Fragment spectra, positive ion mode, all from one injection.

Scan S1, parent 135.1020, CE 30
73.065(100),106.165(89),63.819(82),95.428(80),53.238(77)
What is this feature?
Best ion formula, uncertain: C6H15O3+. This scan alone may not settle the call. Much of the strong signal is not assigned to this ion. Eluted at 486 s.

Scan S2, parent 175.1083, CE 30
129.103(100) "C6H13N2O+ loss of CH2O2",72.081(97) "C4H10N+ loss of C3H5NO3",118.087(91) "C5H12NO2+ loss of C2H3NO",175.108(9) "C7H15N2O3+ precursor"
Annotation?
Likely Gly-Val, CC(C)C(NC(=O)CN)C(=O)O or a close isomer (C7H14N2O3, [M+H]+). Eluted at 482 s.
Structure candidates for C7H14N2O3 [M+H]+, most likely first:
  Gly-Val, CC(C)C(NC(=O)CN)C(=O)O: 0.81
  none of these: 0.19

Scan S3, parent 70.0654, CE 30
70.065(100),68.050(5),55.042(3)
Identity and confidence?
The ion is C4H8N+. Eluted at 483 s.

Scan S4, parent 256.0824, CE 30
124.040(100) "C6H6NO2+ (piece *[n+]1cccc(C(=O)[O-])c1)",133.050(7) "C5H9O4+ (piece *C1OC(CO)C(O)C1O)"
Best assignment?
[M]+ of C11H14NO6, probably ribosylnicotinic acid, O=C([O-])c1ccc[n+](C2OC(CO)C(O)C2O)c1. Eluted at 485 s.
Structure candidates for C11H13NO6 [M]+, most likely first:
  ribosylnicotinic acid, O=C([O-])c1ccc[n+](C2OC(CO)C(O)C2O)c1: 0.83
  none of these: 0.17

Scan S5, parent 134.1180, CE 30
72.081(100) "C4H10N+ loss of C2H6O2"
Best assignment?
Likely formula C6H15NO2 ([M+H]+, ion C6H16NO2+). Eluted at 483 s.

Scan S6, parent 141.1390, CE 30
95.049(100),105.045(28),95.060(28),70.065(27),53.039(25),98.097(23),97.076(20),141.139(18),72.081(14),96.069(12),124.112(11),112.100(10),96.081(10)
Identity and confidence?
Likely formula C8H16N2 ([M+H]+, ion C8H17N2+). The spectrum may be mixed. Eluted at 481 s.

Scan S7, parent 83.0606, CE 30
83.061(100) "C4H7N2+ precursor",56.050(1) "C3H6N+ loss of HCN",55.055(1)
Which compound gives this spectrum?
Likely formula C4H6N2 ([M+H]+, ion C4H7N2+). Eluted at 483 s.
Structure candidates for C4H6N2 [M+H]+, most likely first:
  Fomepizole, Cc1cn[nH]c1: 0.35
  4-methylimidazole, Cc1cnc[nH]1: 0.05
  N-methylpyrazole, Cn1cccn1: 0.04
  5-methyl-1H-pyrazole, Cc1ccn[nH]1: 0.03
  1-Methylimidazole, Cn1ccnc1: 0.03
  none of these: 0.50

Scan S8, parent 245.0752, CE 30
245.075(100) "C7H14N2NaO6+ precursor",143.032(2) "C4H8NaO4+ loss of C3H6N2O2",134.045(1) "C4H8NO4+ loss of C3H6NNaO2",84.045(1) "C4H6NO+ loss of C3H8NNaO5"
Best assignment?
The ion is C7H14N2NaO6+. This scan alone may not settle the call. Eluted at 485 s.
Structure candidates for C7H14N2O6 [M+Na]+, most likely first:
  Antibiotic SF 1933, NC(=O)NC(C=O)C(O)C(O)C(O)CO: 0.11
  [(2S,3R,4R,5R)-2,3,4,5,6-pentahydroxyhexylidene]urea, NC(=O)N=CC(O)C(O)C(O)C(O)CO: 0.03
  none of these: 0.86

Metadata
Instrument: Thermo Q Exactive Plus Orbitrap
Run details: method: HILIC, positive mode; run type: pooled QC; material: Jejunum
Dataset: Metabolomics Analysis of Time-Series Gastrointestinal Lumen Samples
